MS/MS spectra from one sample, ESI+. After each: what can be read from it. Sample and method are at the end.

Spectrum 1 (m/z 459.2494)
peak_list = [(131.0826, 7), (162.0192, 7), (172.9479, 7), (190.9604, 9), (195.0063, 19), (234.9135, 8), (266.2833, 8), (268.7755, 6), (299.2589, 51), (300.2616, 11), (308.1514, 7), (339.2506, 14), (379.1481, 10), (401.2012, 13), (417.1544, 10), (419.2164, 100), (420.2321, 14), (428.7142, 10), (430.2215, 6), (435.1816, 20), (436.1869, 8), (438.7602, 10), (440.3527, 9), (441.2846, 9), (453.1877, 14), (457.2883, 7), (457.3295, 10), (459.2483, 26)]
Tentative composition C23H40O7P+. May be an in-source fragment. tR 7.0 min.

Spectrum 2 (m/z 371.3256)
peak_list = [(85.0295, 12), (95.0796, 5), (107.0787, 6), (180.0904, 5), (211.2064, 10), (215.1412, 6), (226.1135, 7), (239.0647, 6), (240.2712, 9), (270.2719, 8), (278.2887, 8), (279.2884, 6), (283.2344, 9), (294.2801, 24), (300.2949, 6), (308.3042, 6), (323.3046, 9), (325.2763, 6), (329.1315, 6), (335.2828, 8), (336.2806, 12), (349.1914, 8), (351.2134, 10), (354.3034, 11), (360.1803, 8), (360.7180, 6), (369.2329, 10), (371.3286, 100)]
Tentative composition C21H43N2O3+. This scan alone may not settle the call. tR 7.0 min.

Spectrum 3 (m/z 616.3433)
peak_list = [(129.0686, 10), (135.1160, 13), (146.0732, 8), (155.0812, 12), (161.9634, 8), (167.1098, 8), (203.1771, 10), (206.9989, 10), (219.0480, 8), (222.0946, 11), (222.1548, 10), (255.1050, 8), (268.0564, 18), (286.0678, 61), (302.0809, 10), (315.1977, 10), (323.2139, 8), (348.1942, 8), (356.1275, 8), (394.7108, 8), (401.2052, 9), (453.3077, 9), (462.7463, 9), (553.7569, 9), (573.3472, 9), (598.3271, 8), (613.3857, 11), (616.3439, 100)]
Tentative composition C27H55NO12P+. This scan alone may not settle the call. tR 7.1 min.

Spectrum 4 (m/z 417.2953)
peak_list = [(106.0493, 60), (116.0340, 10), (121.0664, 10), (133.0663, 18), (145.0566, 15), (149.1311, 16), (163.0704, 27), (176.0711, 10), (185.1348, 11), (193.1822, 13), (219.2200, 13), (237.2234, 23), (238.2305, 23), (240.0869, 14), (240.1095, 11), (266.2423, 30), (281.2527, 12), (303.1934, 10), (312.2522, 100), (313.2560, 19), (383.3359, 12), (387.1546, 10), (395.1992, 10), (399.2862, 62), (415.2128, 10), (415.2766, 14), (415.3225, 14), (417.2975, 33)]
Tentative composition C21H41N2O6+. tR 7.2 min.

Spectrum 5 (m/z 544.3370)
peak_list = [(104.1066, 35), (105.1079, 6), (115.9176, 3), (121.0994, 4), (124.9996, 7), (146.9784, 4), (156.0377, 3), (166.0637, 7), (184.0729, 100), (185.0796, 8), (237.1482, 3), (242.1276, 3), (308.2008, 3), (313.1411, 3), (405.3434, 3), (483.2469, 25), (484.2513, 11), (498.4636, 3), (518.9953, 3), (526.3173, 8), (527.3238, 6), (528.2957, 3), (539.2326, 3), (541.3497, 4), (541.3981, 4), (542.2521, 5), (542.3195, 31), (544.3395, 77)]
Ion C28H51NO7P+, likely [M+H]+ of C28H50NO7P; structure open. Class: Glycerophospholipids. This scan alone may not settle the call. Confidence 0.80. tR 7.2 min.
Assigned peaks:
104.1066: C5H14NO+
124.9996: C2H6O4P+
166.0637: C5H13NO3P+
184.0729: C5H15NO4P+
544.3395: C28H51NO7P+ (precursor)

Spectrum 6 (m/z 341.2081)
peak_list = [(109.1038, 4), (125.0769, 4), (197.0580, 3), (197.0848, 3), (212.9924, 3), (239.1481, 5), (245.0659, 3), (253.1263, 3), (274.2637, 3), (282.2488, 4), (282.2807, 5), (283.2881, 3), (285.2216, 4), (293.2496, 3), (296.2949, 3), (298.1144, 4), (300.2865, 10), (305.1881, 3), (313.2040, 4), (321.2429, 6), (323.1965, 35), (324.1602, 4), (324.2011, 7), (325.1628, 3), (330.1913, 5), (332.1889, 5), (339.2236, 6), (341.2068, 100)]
Tentative composition C20H30NaO3+. tR 7.3 min.

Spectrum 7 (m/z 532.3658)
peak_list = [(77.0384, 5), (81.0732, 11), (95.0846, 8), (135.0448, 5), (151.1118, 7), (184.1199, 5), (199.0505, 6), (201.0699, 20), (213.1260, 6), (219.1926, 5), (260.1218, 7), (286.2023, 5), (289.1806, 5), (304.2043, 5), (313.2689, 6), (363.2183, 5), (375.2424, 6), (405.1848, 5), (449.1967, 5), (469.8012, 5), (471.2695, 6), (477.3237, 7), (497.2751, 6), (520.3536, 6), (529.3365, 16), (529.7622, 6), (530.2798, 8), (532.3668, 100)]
Low-mass fragments fit 151.1118 C10H15O+, 77.0384 C6H5+. tR 7.4 min.

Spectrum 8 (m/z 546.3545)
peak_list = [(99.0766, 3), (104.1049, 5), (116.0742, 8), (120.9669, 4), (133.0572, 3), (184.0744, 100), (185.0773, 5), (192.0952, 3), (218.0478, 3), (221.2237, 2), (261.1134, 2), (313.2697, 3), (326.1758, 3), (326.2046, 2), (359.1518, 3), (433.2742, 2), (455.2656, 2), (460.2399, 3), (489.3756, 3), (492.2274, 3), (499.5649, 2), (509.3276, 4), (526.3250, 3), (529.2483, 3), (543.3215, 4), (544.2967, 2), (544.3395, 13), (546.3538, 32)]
Ion formula C28H53NO7P+; adduct and structure open. tR 7.4 min.

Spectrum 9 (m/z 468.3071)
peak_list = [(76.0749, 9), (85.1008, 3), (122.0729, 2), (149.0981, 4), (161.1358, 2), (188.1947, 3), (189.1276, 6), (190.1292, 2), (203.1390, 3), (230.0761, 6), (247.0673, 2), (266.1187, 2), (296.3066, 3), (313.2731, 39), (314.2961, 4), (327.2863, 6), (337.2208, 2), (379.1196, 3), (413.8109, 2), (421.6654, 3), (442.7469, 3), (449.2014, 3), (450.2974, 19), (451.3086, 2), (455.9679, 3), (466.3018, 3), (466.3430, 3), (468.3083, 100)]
Ion formula C22H47NO7P+; adduct and structure open. Class: Glycerophospholipids. This scan alone may not settle the call. Confidence 0.96. tR 7.5 min.
Assigned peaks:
76.0749: C3H10NO+
85.1008: C6H13+
189.1276: C13H17O+
313.2731: C19H37O3+
450.2974: C22H45NO6P+ loss of H2O
468.3083: C22H47NO7P+ (precursor)

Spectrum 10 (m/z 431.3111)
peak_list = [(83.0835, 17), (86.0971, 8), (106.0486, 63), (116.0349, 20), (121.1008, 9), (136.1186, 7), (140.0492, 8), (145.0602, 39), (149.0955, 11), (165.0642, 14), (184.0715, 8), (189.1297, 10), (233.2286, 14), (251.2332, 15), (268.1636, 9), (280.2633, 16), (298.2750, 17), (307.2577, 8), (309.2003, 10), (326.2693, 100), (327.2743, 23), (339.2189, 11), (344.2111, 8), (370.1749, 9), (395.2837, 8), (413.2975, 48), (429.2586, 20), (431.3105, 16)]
Tentative composition C22H43N2O6+. tR 7.5 min.

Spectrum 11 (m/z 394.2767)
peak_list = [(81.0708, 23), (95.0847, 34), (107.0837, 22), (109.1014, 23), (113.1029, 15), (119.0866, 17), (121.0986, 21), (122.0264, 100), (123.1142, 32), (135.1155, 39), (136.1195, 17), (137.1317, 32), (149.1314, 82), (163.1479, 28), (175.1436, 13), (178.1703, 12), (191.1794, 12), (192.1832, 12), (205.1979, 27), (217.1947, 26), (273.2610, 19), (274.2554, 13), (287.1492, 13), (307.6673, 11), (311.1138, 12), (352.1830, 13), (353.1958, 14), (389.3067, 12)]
Ion C23H40NO2S+, likely [M+H]+ of C23H39NO2S; structure open. Class: Prenol lipids. Confidence 0.75. tR 7.6 min.
Chance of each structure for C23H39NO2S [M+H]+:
S-geranylgeranyl-cysteine, CC(C)=CCCC(C)=CCCC(C)=CCCC(C)=CCSCC(N)C(=O)O (0.38)
other (0.62)
Assigned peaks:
81.0708: C6H9+
95.0847: C7H11+
109.1014: C8H13+
122.0264: C3H8NO2S+
137.1317: C10H17+
149.1314: C11H17+
163.1479: C12H19+
191.1794: C14H23+
217.1947: C16H25+
273.2610: C17H37S+
274.2554: C16H36NS+

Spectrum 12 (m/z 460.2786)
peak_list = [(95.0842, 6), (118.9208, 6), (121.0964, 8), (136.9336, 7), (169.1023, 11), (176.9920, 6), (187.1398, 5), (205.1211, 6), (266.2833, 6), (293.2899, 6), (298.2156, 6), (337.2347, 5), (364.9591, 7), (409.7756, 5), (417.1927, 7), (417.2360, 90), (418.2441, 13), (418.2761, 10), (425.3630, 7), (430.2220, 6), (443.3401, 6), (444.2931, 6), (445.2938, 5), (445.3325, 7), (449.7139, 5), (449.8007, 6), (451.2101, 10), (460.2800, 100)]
Tentatively the lipid LPE O-16:1 (C21H44NO6P, [M+Na]+). Confidence 0.58. tR 7.7 min.
Assigned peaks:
176.9920: C3H7NaO5P+
266.2833: C18H36N+
298.2156: C20H28NO+
417.2360: C19H39NaO6P+ loss of C2H5N
460.2800: C21H44NNaO6P+ (precursor)

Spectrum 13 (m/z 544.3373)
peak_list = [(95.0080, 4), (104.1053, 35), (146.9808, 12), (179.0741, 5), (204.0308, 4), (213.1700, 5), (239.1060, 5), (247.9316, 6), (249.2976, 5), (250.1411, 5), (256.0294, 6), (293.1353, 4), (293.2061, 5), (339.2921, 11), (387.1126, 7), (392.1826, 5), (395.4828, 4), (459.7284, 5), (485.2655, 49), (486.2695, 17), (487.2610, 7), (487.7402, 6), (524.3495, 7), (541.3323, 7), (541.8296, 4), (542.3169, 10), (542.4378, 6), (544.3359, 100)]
Likely the lipid LPC 18:1 (C26H52NO7P, [M+Na]+). tR 7.7 min.

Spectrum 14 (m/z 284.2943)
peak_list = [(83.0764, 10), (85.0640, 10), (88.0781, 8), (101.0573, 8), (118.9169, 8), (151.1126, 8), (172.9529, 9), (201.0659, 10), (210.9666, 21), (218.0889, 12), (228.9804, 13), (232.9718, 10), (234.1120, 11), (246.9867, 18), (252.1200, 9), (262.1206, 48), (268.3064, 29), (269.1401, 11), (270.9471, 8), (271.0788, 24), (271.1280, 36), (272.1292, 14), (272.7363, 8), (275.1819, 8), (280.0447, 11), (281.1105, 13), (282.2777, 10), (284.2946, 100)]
Tentative composition C18H38NO+. Some main peaks are unassigned, so the spectrum may be mixed. tR 7.8 min.

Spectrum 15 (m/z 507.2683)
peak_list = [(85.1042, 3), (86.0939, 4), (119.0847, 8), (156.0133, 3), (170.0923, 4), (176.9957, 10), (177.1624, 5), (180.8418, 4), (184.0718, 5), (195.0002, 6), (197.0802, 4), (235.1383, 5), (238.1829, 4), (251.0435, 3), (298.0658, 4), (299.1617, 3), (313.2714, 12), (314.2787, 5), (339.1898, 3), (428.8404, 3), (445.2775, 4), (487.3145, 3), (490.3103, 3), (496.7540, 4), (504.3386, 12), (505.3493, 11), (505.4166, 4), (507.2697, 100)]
Low-mass fragments fit 170.0923 C7H12N3O2+. tR 7.8 min.

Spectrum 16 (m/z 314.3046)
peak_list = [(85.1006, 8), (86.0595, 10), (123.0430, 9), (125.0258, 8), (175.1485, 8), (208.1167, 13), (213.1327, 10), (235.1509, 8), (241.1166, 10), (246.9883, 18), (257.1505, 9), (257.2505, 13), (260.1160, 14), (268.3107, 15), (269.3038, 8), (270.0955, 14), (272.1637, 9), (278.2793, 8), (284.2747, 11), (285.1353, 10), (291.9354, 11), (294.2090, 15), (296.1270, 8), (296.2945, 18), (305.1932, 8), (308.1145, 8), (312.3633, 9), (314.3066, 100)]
Tentative composition C19H40NO2+. tR 7.8 min.

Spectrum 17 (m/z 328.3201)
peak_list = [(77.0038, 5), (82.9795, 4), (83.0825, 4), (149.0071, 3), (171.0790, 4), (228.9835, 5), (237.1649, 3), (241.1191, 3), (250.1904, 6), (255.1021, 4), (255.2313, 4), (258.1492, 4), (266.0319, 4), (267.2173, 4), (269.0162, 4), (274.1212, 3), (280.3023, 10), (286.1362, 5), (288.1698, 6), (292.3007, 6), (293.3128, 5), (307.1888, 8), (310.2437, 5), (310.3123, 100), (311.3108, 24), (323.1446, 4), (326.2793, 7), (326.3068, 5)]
Tentative composition C20H42NO2+. tR 7.9 min.

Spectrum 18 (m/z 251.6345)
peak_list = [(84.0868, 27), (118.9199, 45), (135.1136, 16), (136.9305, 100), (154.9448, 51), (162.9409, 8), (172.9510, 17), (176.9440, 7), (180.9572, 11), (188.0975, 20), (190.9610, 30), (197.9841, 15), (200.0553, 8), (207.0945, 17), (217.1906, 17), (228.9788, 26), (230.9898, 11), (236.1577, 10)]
Reads as inorganic or metal-containing ion. Confidence 0.80. tR 7.9 min.

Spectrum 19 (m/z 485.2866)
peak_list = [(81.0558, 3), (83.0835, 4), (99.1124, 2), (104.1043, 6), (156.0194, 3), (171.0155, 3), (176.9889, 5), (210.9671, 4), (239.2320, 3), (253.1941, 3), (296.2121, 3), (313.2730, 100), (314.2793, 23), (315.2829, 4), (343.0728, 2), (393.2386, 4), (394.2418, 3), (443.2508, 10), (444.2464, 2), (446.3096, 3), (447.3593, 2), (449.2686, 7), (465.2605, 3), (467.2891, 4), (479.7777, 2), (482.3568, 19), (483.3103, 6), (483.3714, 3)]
Likely the lipid LPG 16:0 (C22H45O9P, [M+H]+). Confidence 0.72. tR 7.9 min.
Assigned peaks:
313.2730: C19H37O3+

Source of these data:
Organism or sample type: Mus musculus
Instrument: maXis
Study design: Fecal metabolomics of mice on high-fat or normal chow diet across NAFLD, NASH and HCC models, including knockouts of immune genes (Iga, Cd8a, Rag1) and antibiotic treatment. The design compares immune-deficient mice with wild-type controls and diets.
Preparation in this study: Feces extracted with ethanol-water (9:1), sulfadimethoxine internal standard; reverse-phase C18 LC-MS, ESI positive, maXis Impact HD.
Sample: genotype: Cd8a knockout; material: feces; time: 4 months; strain: FVB; antibiotics: none; health: FVB NASH driven HCC, CD8ko; treatment: high-fat diet; method: reverse phase C18, ESI positive, maXis Impact HD; extract: ethanol-water (9:1)
Title: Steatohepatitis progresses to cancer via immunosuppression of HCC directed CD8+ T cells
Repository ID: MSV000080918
